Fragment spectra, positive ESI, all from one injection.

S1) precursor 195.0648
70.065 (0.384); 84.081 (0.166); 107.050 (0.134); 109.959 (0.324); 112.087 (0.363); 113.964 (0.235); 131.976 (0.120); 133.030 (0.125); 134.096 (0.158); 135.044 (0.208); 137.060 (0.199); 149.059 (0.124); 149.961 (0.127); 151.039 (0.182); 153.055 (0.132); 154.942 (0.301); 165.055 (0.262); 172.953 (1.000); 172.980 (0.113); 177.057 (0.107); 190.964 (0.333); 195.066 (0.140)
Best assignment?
Neutral losses: CH2O to 165.055, C2H2O to 153.055, CH2O2 to 149.059, C2H4O2 to 135.044. Low-mass fragments fit 107.050 C7H7O+. tR 0.7 min.

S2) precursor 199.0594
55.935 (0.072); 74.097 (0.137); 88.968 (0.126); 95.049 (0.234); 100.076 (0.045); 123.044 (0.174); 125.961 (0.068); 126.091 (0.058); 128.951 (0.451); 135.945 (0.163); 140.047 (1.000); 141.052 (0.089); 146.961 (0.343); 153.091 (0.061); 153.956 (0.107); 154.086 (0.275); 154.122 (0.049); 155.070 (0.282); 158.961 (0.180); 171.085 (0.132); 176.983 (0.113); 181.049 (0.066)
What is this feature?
[M+H]+ of C9H10O5; a weak lead is Syringic acid, COc1cc(C(=O)O)cc(OC)c1O or something close to it. Some main peaks are unassigned, so the spectrum may be mixed. tR 0.8 min.

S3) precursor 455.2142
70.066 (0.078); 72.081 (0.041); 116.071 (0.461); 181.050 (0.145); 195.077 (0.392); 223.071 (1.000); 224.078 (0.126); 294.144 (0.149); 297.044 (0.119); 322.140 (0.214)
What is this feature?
Low-mass fragments fit 116.071 C5H10NO2+, 70.066 C4H8N+. tR 0.8 min.

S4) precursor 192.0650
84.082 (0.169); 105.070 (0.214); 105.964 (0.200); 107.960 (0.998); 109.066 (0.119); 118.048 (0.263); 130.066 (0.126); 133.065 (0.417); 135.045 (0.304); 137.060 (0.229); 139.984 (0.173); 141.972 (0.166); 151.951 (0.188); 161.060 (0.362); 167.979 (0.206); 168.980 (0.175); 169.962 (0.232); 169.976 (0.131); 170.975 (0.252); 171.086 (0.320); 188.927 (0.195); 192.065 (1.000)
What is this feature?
Ion formula probably C10H10NO3+. Some main peaks are unassigned, so the spectrum may be mixed. tR 0.8 min.

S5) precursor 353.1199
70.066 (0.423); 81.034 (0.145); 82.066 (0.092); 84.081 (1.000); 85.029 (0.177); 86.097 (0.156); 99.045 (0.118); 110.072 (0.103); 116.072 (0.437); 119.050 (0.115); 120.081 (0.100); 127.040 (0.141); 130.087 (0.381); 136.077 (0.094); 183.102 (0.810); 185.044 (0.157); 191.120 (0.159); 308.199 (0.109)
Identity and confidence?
Low-mass fragments fit 136.077 C8H10NO+, 130.087 C6H12NO2+, 120.081 C8H10N+, 99.045 C5H7O2+, 86.097 C5H12N+, 85.029 C4H5O2+, 84.081 C5H10N+, 82.066 C5H8N+, 81.034 C5H5O+, 70.066 C4H8N+. Possible markers: 86.097 (leucine or isoleucine immonium), 84.081 (lysine or pipecolate immonium), 70.066 (proline immonium). tR 0.9 min.

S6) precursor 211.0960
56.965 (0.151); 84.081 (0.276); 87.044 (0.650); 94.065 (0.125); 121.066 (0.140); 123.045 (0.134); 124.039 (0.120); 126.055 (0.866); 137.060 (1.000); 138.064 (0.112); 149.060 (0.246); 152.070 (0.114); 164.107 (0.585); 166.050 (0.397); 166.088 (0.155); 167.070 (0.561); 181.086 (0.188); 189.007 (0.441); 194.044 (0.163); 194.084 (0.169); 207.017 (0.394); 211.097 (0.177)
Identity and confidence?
Neutral losses: CH2O to 181.086. Low-mass fragments fit 94.065 C6H8N+, 87.044 C4H7O2+. tR 0.5 min.

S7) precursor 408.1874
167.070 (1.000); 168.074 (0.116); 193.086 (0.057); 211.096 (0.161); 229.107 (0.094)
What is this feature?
[M+NH4]+ of C17H26O10; a weak lead is COc1cc(CC(O)CO)cc(OC)c1OC1OC(CO)C(O)C(O)C1O or something close to it. tR 0.6 min.
Assigned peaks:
  m/z 167.070 C9H11O3+
  m/z 193.086 C11H13O3+
  m/z 211.096 C11H15O4+
  m/z 229.107 C11H17O5+
Possible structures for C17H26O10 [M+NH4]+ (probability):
  COc1cc(CC(O)CO)cc(OC)c1OC1OC(CO)C(O)C(O)C1O (53%)
  Todatriol glucoside, COc1cc(CC(O)COC2OC(CO)C(O)C(O)C2O)cc(O)c1OC (10%)
  COc1cc(CC(O)COC2OC(CO)C(O)C(O)C2O)cc(OC)c1O (6%)
  something else (31%)

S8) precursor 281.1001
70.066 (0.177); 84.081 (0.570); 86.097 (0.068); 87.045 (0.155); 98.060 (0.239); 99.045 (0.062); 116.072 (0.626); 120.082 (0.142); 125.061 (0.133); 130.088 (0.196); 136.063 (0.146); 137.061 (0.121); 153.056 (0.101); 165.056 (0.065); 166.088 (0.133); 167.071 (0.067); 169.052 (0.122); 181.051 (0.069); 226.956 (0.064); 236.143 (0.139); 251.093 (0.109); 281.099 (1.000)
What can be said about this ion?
Low-mass fragments fit 120.082 C8H10N+, 99.045 C5H7O2+, 87.045 C4H7O2+, 86.097 C5H12N+, 84.081 C5H10N+, 70.066 C4H8N+. Possible markers: 120.082 (phenylalanine immonium), 84.081 (lysine or pipecolate immonium), 70.066 (proline immonium). tR 0.8 min.

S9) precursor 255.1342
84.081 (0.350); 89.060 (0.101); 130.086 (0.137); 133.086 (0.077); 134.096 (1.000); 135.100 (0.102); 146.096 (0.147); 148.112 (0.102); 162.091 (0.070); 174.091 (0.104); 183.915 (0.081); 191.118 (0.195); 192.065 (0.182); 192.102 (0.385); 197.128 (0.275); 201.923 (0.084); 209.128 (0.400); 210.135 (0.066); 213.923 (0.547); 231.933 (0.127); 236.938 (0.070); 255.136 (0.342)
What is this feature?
Ion formula probably C12H19N2O4+. Another ion of the same compound would help confirm this. tR 0.8 min.
Assigned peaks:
  m/z 84.081 C5H10N+
  m/z 89.060 C4H9O2+
  m/z 130.086 C6H12NO2+
  m/z 133.086 C6H13O3+
  m/z 134.096 C9H12N+
  m/z 146.096 C10H12N+
  m/z 148.112 C10H14N+
  m/z 162.091 C10H12NO+ (loss of C2H7NO3)
  m/z 174.091 C11H12NO+ (loss of CH7NO3)
  m/z 191.118 C11H15N2O+ (loss of CH2O2 + H2O)
  m/z 192.065 C10H10NO3+ (loss of C2H9NO)
  m/z 192.102 C11H14NO2+ (loss of CH5NO2)
  m/z 197.128 C10H17N2O2+ (loss of C2H2O2)
  m/z 209.128 C11H17N2O2+ (loss of CH2O2)
  m/z 255.136 C12H19N2O4+ precursor

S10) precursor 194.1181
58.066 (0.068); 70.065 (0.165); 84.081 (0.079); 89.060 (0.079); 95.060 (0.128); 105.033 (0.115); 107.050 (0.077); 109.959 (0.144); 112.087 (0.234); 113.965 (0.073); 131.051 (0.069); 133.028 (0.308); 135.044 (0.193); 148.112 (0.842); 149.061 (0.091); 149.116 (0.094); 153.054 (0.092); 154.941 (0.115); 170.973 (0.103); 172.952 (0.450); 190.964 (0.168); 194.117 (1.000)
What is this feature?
C11H16NO2+; most likely C11H15NO2 as [M+H]+. No structure assigned. tR 0.6 min.

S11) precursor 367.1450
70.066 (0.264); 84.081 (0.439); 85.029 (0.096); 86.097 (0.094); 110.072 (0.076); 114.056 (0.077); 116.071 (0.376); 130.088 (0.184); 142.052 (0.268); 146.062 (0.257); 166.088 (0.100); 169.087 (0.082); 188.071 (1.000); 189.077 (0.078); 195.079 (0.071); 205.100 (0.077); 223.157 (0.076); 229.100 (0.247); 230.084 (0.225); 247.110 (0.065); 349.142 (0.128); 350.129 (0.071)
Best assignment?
Low-mass fragments fit 116.071 C5H10NO2+, 86.097 C5H12N+, 85.029 C4H5O2+, 84.081 C5H10N+, 70.066 C4H8N+. Possible markers: 84.081 (lysine or pipecolate immonium), 70.066 (proline immonium). tR 0.7 min.

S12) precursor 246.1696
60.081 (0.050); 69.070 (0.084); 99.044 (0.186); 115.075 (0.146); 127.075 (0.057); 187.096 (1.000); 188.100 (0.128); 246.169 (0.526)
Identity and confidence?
C12H24NO4+; most likely C12H24NO4 as [M]+. No structure assigned. tR 0.8 min.
Assigned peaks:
  m/z 60.081 C3H10N+
  m/z 69.070 C5H9+
  m/z 99.044 C5H7O2+
  m/z 115.075 C6H11O2+
  m/z 127.075 C7H11O2+
  m/z 187.096 C9H15O4+ (loss of C3H9N)
  m/z 246.169 C12H24NO4+ precursor

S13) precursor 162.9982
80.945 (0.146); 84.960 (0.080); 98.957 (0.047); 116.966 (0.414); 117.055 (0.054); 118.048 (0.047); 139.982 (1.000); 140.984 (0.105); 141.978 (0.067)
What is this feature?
Likely inorganic or metal-containing ion. tR 0.9 min.

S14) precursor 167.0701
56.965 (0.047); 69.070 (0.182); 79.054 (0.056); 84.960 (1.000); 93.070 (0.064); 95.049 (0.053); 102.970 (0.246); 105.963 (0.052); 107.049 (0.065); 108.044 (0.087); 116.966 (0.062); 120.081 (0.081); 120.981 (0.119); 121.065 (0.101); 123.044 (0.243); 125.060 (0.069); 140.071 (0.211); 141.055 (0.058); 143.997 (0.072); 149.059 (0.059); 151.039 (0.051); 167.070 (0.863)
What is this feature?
Ion formula probably C9H11O3+. A better scan would help confirm this. Some main peaks are unassigned, so the spectrum may be mixed. tR 0.6 min.

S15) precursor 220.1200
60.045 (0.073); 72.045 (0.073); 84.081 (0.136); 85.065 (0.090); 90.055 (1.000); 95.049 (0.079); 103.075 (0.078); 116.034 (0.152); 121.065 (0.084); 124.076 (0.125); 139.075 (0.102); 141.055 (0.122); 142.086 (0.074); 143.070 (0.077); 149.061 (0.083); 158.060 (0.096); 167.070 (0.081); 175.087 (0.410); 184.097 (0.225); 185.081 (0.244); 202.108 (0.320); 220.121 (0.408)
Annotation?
Ion formula probably C10H14N5O+. A better scan would help confirm this. tR 0.5 min.

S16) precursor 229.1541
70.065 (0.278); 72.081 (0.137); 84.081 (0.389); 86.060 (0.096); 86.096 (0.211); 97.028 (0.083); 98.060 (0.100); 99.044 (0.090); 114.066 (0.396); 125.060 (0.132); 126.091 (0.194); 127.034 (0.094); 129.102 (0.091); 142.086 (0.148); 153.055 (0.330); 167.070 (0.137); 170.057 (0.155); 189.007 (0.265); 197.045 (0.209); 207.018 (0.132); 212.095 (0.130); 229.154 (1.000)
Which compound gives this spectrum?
C11H21N2O3+; most likely C11H20N2O3 as [M+H]+. No structure assigned. A better scan would help confirm this. tR 0.4 min.
Assigned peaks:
  m/z 70.065 C4H8N+
  m/z 72.081 C4H10N+
  m/z 84.081 C5H10N+
  m/z 86.060 C4H8NO+
  m/z 86.096 C5H12N+
  m/z 97.028 C5H5O2+
  m/z 98.060 C5H8NO+
  m/z 99.044 C5H7O2+
  m/z 125.060 C7H9O2+
  m/z 126.091 C7H12NO+
  m/z 129.102 C6H13N2O+
  m/z 142.086 C7H12NO2+ (loss of C4H9NO)
  m/z 229.154 C11H21N2O3+ precursor

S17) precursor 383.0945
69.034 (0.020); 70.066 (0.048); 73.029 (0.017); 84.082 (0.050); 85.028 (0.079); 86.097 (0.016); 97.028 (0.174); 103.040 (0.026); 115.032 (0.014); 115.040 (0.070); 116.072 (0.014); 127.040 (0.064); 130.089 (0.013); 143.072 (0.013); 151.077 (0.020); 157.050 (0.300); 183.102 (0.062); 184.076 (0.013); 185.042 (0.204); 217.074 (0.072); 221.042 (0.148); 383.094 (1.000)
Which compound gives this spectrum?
Neutral losses: C6H10O5 to 221.042. Low-mass fragments fit 103.040 C4H7O3+, 86.097 C5H12N+, 85.028 C4H5O2+, 84.082 C5H10N+, 73.029 C3H5O2+, 70.066 C4H8N+, 69.034 C4H5O+. Possible markers: 84.082 (lysine or pipecolate immonium), 70.066 (proline immonium). tR 0.9 min.

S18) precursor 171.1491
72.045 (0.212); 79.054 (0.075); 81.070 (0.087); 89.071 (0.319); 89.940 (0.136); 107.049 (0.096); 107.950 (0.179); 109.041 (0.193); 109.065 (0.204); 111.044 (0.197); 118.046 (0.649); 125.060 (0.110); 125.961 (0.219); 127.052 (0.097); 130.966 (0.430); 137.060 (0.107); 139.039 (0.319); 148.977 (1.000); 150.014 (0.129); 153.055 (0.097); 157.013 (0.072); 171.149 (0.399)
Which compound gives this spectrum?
The ion is C9H19N2O+. A better scan would help confirm this. Some main peaks are unassigned, so the spectrum may be mixed. tR 0.8 min.

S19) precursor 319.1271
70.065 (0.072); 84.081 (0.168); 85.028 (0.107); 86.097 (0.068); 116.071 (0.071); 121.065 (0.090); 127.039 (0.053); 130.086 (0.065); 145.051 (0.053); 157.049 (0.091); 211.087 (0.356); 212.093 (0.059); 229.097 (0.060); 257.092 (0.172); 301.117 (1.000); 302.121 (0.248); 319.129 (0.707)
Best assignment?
Neutral losses: H2O to 301.117. Candidate ion formulas, none certain: C16H19N2O5+ (87% of fragment height). Top candidate: [M+H]+ of C16H18N2O5. If C16H19N2O5+: main product ions: 301.117 C16H17N2O4+, 257.092 C14H13N2O3+, 229.097 C13H13N2O2+, 211.087 C13H11N2O+, 157.049 C7H9O4+, 130.086 C6H12NO2+, 127.039 C6H7O3+, 121.065 C8H9O+, 116.071 C5H10NO2+, 86.097 C5H12N+, 85.028 C4H5O2+, 84.081 C5H10N+, 70.065 C4H8N+. tR 0.5 min.

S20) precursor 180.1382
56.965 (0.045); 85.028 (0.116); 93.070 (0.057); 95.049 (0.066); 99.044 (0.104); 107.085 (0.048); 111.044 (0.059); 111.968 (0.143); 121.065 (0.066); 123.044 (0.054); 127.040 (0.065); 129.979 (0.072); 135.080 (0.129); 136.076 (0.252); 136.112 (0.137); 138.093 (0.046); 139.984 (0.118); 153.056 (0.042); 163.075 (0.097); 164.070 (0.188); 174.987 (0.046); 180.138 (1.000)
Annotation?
Ion formula probably C11H18NO+. tR 0.7 min.

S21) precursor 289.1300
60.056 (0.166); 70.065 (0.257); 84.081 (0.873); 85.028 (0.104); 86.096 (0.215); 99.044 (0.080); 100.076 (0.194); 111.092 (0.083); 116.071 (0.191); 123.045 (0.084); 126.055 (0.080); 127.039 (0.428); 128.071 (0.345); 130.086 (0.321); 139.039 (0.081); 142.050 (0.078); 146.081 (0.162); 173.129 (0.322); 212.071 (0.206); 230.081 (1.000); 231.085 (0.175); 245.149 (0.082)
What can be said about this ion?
Low-mass fragments fit 146.081 C6H12NO3+, 142.050 C6H8NO3+, 116.071 C5H10NO2+, 111.092 C6H11N2+, 86.096 C5H12N+, 85.028 C4H5O2+, 84.081 C5H10N+, 70.065 C4H8N+. Possible markers: 86.096 (leucine or isoleucine immonium), 84.081 (lysine or pipecolate immonium), 70.065 (proline immonium). Candidate ion formulas, none certain: C14H17N4O3+ (90% of fragment height). tR 0.5 min.

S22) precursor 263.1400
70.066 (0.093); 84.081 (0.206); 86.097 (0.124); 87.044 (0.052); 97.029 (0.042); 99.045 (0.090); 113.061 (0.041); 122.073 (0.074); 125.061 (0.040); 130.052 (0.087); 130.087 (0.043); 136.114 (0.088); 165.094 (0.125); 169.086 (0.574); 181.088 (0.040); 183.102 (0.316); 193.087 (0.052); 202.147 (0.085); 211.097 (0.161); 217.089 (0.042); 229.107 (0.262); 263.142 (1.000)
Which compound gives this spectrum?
Ion formula probably C11H23N2O3S+. This spectrum alone may not be enough to confirm it. tR 0.7 min.
Assigned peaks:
  m/z 70.066 C4H8N+
  m/z 84.081 C5H10N+
  m/z 86.097 C5H12N+
  m/z 87.044 C4H7O2+
  m/z 97.029 C5H5O2+
  m/z 99.045 C5H7O2+
  m/z 113.061 C6H9O2+
  m/z 122.073 C8H10O+•
  m/z 125.061 C7H9O2+
  m/z 130.087 C6H12NO2+
  m/z 165.094 C7H17O2S+ (loss of C4H6N2O)
  m/z 169.086 C9H13O3+ (loss of C2H10N2S)
  m/z 183.102 C10H15O3+ (loss of CH8N2S)
  m/z 217.089 C10H17O3S+ (loss of CH6N2)
  m/z 263.142 C11H23N2O3S+ precursor
Possible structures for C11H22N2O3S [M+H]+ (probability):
  Leu-met, CSCCC(NC(=O)C(N)CC(C)C)C(=O)O (27%)
  H-Ile-Met-OH, CCC(C)C(N)C(=O)NC(CCSC)C(=O)O (5%)
  something else (68%)

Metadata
Organism or sample type: Homo sapiens
Acquired on: Q Exactive
Preparation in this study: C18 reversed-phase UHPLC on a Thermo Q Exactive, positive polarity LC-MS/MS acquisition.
Material: feces
Method: C18 RP-UHPLC, positive mode, Q Exactive
Dataset: ONR HumanStudy
